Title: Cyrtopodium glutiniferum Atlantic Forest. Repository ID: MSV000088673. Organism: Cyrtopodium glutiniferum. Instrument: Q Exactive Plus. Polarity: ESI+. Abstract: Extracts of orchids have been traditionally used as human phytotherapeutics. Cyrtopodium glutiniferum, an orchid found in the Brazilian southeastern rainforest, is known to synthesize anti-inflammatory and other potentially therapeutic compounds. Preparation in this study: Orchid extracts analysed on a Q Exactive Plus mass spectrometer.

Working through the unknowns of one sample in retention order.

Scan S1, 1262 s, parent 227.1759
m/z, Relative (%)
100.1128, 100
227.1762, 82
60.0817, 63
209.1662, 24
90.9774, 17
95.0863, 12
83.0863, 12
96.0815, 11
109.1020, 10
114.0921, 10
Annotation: Tentative composition C12H23N2O2+.
Annotated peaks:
- 60.0817: C3H10N+
- 83.0863: C6H11+
- 95.0863: C7H11+
- 96.0815: C6H10N+
- 100.1128: C6H14N+
- 109.1020: C8H13+
- 114.0921: C6H12NO+
- 209.1662: C12H21N2O+ (loss of H2O)
- 227.1762: C12H23N2O2+ (precursor)

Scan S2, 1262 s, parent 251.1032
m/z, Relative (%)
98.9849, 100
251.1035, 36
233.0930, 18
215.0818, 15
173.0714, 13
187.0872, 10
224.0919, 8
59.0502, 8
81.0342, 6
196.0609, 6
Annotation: Tentative composition C12H15N2O4+. Much of the strong signal is not assigned to this ion.

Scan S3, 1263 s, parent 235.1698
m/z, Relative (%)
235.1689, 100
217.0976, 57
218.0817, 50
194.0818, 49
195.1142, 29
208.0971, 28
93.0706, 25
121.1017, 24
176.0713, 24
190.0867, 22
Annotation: Low-mass fragments fit 121.1017 C9H13+, 93.0706 C7H9+. Formula: undetermined. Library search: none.

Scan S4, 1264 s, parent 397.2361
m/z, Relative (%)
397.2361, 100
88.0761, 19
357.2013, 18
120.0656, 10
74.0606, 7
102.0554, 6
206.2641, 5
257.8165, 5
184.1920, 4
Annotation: Tentative composition C20H38KO5+. Another ion of the same compound would help confirm this.

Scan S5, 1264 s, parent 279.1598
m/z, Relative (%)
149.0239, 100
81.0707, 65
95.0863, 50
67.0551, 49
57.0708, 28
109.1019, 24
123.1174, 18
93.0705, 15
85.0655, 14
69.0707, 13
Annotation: C16H23O4+; most likely C16H22O4 as [M+H]+. No structure assigned. Class: Benzene and substituted derivatives.
Annotated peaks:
- 57.0708: C4H9+
- 67.0551: C5H7+
- 69.0707: C5H9+
- 81.0707: C6H9+
- 85.0655: C5H9O+
- 93.0705: C7H9+
- 95.0863: C7H11+
- 109.1019: C8H13+
- 123.1174: C9H15+
- 149.0239: C8H5O3+
Ranked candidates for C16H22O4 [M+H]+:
- 0.30 Dibutyl phthalate, CCCCOC(=O)c1ccccc1C(=O)OCCCC
- 0.06 Diisobutyl phthalate, CC(C)COC(=O)c1ccccc1C(=O)OCC(C)C
- 0.64 none of these

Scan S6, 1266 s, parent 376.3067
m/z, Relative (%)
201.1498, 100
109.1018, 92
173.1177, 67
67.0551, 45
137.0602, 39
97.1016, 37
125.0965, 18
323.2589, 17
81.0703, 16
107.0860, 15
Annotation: C20H42NO5+; most likely C20H38O5 as [M+NH4]+. No structure assigned.
Annotated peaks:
- 67.0551: C5H7+
- 81.0703: C6H9+
- 97.1016: C7H13+
- 107.0860: C8H11+
- 109.1018: C8H13+
- 125.0965: C8H13O+
- 137.0602: C8H9O2+
- 173.1177: C9H17O3+
- 201.1498: C11H21O3+

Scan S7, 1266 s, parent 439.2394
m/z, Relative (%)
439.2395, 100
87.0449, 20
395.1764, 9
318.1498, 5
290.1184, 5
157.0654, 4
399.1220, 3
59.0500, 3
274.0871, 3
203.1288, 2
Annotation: Tentative composition C29H31N2O2+.
Annotated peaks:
- 59.0500: C3H7O+
- 87.0449: C4H7O2+
- 157.0654: C11H9O+
- 274.0871: C18H12NO2+
- 290.1184: C19H16NO2+
- 318.1498: C21H20NO2+
- 439.2395: C29H31N2O2+ (precursor)

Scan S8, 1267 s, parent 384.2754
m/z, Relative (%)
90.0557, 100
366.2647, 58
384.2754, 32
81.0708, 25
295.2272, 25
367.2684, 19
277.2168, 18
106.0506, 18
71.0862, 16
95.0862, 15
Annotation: C21H38NO5+; most likely C21H37NO5 as [M+H]+. No structure assigned. Class: Carboxylic acids and derivatives.
Annotated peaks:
- 71.0862: C5H11+
- 81.0708: C6H9+
- 90.0557: C3H8NO2+
- 95.0862: C7H11+
- 106.0506: C3H8NO3+
- 277.2168: C18H29O2+
- 384.2754: C21H38NO5+ (precursor)

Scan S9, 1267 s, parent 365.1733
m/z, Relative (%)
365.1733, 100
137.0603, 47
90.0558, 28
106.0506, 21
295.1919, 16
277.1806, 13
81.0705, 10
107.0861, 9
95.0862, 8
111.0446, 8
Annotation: Low-mass fragments fit 111.0446 C6H7O2+, 107.0861 C8H11+, 106.0506 C3H8NO3+, 95.0862 C7H11+, 90.0558 C3H8NO2+, 81.0705 C6H9+. Formula: undetermined. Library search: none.

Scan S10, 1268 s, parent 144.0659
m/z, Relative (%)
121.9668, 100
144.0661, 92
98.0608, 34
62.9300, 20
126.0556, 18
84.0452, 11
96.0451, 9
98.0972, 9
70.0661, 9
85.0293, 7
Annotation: The ion is C6H10NO3+.

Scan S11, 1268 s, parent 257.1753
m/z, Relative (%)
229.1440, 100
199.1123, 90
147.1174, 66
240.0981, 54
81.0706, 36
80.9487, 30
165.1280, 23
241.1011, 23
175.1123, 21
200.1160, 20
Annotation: C14H25O4+; most likely C14H24O4 as [M+H]+. No structure assigned.
Annotated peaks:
- 81.0706: C6H9+
- 147.1174: C11H15+
- 165.1280: C11H17O+ (loss of C3H8O3)
- 175.1123: C12H15O+ (loss of C2H10O3)
- 229.1440: C12H21O4+ (loss of C2H4)

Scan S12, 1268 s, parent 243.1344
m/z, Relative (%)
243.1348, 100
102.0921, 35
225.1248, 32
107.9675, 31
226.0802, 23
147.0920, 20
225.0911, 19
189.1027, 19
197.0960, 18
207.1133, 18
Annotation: Tentative composition C11H19N2O4+.
Annotated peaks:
- 102.0921: C5H12NO+
- 147.0920: C9H11N2+ (loss of C2H8O4)
- 189.1027: C11H13N2O+ (loss of 3 H2O)
- 207.1133: C11H15N2O2+ (loss of 2 H2O)
- 225.1248: C11H17N2O3+ (loss of H2O)
- 243.1348: C11H19N2O4+ (precursor)

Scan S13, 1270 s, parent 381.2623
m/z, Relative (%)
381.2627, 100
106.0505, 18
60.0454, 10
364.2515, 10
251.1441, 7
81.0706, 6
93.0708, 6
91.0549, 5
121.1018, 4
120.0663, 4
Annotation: The ion is C20H38NaO5+. Another ion of the same compound would help confirm this.

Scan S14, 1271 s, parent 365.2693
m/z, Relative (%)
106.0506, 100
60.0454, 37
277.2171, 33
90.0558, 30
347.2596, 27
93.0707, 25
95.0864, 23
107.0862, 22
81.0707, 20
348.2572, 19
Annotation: Tentative composition C22H37O4+.
Annotated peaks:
- 81.0707: C6H9+
- 93.0707: C7H9+
- 95.0864: C7H11+
- 107.0862: C8H11+
- 277.2171: C18H29O2+ (loss of C4H8O2)
- 347.2596: C22H35O3+ (loss of H2O)

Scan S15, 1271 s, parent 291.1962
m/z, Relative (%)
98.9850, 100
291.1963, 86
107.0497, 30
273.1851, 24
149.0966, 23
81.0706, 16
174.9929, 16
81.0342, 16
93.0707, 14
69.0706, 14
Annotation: The ion is C18H27O3+.
Annotated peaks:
- 69.0706: C5H9+
- 81.0342: C5H5O+
- 81.0706: C6H9+
- 93.0707: C7H9+
- 107.0497: C7H7O+
- 149.0966: C10H13O+
- 291.1963: C18H27O3+ (precursor)

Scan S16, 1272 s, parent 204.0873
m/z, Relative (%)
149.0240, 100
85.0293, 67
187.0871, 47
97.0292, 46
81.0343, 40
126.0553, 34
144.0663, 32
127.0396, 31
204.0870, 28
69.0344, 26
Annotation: The ion is C8H14NO5+.
Annotated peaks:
- 69.0344: C4H5O+
- 81.0343: C5H5O+
- 85.0293: C4H5O2+
- 97.0292: C5H5O2+
- 126.0553: C6H8NO2+ (loss of C2H6O3)
- 127.0396: C6H7O3+ (loss of C2H7NO2)
- 144.0663: C6H10NO3+ (loss of C2H4O2)
- 204.0870: C8H14NO5+ (precursor)

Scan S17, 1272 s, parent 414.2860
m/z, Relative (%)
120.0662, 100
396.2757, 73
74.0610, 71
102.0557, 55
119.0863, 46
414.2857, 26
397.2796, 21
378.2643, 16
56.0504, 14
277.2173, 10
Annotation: C22H40NO6+; most likely C22H39NO6 as [M+H]+. No structure assigned.
Annotated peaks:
- 56.0504: C3H6N+
- 74.0610: C3H8NO+
- 102.0557: C4H8NO2+
- 119.0863: C9H11+
- 120.0662: C4H10NO3+
- 277.2173: C18H29O2+
- 396.2757: C22H38NO5+ (loss of H2O)
- 414.2857: C22H40NO6+ (precursor)

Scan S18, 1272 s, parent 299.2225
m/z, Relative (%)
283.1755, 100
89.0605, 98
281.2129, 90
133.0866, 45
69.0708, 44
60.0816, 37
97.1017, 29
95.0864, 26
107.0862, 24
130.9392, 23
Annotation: C17H31O4+; most likely C17H30O4 as [M+H]+. No structure assigned.
Annotated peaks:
- 69.0708: C5H9+
- 95.0864: C7H11+
- 97.1017: C7H13+
- 107.0862: C8H11+
- 281.2129: C17H29O3+ (loss of H2O)

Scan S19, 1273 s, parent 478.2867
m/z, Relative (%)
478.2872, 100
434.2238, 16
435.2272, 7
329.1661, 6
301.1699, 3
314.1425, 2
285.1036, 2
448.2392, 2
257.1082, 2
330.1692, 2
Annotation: C32H36N3O+; most likely C32H35N3O as [M+H]+. No structure assigned.

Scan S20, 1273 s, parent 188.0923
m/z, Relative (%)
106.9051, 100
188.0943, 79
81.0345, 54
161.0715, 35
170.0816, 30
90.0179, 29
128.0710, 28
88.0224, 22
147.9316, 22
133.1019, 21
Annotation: Mass differences fit H2O to 170.0816, C2H4O2 to 128.0710. Low-mass fragments fit 170.0816 C8H12NO3+, 128.0710 C6H10NO2+. Formula: undetermined. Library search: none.

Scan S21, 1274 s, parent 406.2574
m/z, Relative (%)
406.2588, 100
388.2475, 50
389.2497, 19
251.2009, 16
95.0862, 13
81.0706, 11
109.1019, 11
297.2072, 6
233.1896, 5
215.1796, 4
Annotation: C21H37NNaO5+; most likely C21H37NO5 as [M+Na]+. No structure assigned.
Annotated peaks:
- 81.0706: C6H9+
- 95.0862: C7H11+
- 109.1019: C8H13+
- 233.1896: C14H26NaO+
- 297.2072: C17H29O4+
- 388.2475: C21H35NNaO4+ (loss of H2O)
- 406.2588: C21H37NNaO5+ (precursor)

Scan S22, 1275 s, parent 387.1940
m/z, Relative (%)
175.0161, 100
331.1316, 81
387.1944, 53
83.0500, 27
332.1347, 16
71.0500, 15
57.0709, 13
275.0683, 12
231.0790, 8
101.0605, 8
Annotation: Tentative composition C21H27N2O5+.
Annotated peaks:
- 57.0709: C4H9+
- 71.0500: C4H7O+
- 83.0500: C5H7O+
- 101.0605: C5H9O2+
- 275.0683: C13H11N2O5+
- 331.1316: C17H19N2O5+ (loss of C4H8)
- 387.1944: C21H27N2O5+ (precursor)

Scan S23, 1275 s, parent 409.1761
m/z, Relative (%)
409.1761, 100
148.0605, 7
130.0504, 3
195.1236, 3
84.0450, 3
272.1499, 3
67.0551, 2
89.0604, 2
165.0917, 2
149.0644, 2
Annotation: Low-mass fragments fit 130.0504 C5H8NO3+, 89.0604 C4H9O2+, 84.0450 C4H6NO+. Commonly read as 89.0604 (polyethylene glycol unit), 84.0450 (glutamate or glutamine fragment), though other structures fit. Formula: undetermined. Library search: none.

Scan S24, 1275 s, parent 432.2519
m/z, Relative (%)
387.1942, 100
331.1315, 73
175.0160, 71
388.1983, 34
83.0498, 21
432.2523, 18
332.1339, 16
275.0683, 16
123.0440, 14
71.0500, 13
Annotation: Mass differences fit C2H7N to 387.1942. Low-mass fragments fit 83.0498 C5H7O+, 71.0500 C4H7O+. Formula: undetermined. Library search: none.

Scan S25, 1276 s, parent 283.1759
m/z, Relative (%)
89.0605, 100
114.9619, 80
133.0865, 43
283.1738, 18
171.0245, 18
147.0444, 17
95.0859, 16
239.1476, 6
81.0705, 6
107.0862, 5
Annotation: Tentatively Hexaethylene glycol, OCCOCCOCCOCCOCCOCCO or a related isomer (C12H26O7, [M+H]+). Class: Organooxygen compounds.
Annotated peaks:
- 81.0705: C6H9+
- 89.0605: C4H9O2+
- 95.0859: C7H11+
- 107.0862: C8H11+
- 133.0865: C6H13O3+
- 283.1738: C12H27O7+ (precursor)
Ranked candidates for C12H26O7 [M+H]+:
- 0.43 Hexaethylene glycol, OCCOCCOCCOCCOCCOCCO
- 0.57 none of these

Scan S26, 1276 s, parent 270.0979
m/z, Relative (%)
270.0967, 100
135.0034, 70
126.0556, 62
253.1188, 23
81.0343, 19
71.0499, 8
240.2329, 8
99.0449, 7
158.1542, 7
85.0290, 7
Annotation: Low-mass fragments fit 126.0556 C6H8NO2+, 99.0449 C5H7O2+, 85.0290 C4H5O2+, 81.0343 C5H5O+, 71.0499 C4H7O+. Formula: undetermined. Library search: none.

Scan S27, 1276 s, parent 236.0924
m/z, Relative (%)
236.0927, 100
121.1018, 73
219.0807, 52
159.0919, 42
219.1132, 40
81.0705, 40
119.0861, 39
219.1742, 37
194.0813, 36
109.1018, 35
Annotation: The ion is C12H14NO4+. This scan alone may not settle the call.
Annotated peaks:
- 81.0705: C6H9+
- 119.0861: C9H11+
- 121.1018: C9H13+
- 194.0813: C10H12NO3+ (loss of C2H2O)
- 236.0927: C12H14NO4+ (precursor)

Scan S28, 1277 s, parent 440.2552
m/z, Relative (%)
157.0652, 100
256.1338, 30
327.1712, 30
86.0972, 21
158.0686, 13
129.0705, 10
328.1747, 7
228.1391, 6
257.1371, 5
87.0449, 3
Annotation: Tentative composition C25H34N3O4+.
Annotated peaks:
- 86.0972: C5H12N+
- 129.0705: C10H9+
- 157.0652: C11H9O+
- 228.1391: C15H18NO+
- 256.1338: C16H18NO2+

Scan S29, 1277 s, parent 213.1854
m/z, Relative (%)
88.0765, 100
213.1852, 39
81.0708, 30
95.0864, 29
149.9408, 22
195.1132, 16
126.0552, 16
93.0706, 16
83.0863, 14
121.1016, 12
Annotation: C13H25O2+; most likely C13H24O2 as [M+H]+. No structure assigned.

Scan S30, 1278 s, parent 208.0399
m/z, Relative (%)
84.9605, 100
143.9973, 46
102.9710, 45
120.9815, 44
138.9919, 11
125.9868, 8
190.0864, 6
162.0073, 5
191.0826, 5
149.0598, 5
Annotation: Reads as calcium adduct ion (CaC7H10N3O2+).

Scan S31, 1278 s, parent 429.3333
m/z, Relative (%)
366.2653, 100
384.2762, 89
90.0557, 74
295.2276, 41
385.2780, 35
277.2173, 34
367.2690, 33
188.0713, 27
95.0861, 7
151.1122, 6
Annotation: Mass differences fit C2H7N to 384.2762. Formula candidates: C23H45N2O5+, score 0.71. Top candidate: [M+H]+ of C23H44N2O5. Assuming C23H45N2O5+: fragments: 384.2762 C21H38NO5+, 366.2653 C21H36NO4+, 295.2276 C18H31O3+, 188.0713 C11H10NO2+, 151.1122 C10H15O+, 95.0861 C7H11+, 90.0557 C3H8NO2+. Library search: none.

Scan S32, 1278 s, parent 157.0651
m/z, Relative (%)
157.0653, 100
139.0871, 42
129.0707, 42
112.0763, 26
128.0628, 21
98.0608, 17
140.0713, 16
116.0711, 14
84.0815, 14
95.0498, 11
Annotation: Mass differences fit CO to 129.0707. Low-mass fragments fit 129.0707 C10H9+, 84.0815 C5H10N+. Commonly read as 84.0815 (lysine or pipecolate immonium), though other structures fit. Formula: undetermined. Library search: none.

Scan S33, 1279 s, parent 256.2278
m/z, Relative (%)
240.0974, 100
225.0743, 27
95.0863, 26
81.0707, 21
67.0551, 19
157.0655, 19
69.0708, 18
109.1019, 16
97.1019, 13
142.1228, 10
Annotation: C15H30NO2+; most likely C15H26O2 as [M+NH4]+. No structure assigned. Much of the strong signal is not assigned to this ion.

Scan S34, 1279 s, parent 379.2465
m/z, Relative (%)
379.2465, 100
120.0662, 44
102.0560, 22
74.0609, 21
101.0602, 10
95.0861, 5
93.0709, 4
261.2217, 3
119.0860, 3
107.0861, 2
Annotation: Low-mass fragments fit 120.0662 C4H10NO3+, 119.0860 C9H11+, 107.0861 C8H11+, 102.0560 C4H8NO2+, 101.0602 C5H9O2+, 95.0861 C7H11+, 93.0709 C7H9+, 74.0609 C3H8NO+. Formula: undetermined. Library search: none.
